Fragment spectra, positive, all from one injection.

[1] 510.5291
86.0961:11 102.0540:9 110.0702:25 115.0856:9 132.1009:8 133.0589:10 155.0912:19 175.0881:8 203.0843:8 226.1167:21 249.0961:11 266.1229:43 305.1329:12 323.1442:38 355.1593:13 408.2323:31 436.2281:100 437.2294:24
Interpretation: Fragments with one fitting formula: 115.0856 C5H11N2O+, 102.0540 C4H8NO2+, 86.0961 C5H12N+. Retention time: 195 s.

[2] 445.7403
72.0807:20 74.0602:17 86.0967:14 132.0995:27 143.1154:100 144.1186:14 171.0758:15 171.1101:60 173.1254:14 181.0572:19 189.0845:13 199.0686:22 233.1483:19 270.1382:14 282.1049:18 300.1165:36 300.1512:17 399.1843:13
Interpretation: Fragments with one fitting formula: 86.0967 C5H12N+, 74.0602 C3H8NO+, 72.0807 C4H10N+. Retention time: 193 s.

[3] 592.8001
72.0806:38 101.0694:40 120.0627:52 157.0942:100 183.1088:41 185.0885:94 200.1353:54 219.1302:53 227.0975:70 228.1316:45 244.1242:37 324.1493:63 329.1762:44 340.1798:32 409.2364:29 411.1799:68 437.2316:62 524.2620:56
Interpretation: Fragments with one fitting formula: 101.0694 C4H9N2O+, 72.0806 C4H10N+. Retention time: 191 s.

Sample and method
Species: Mus musculus
Acquired on: impact
Method: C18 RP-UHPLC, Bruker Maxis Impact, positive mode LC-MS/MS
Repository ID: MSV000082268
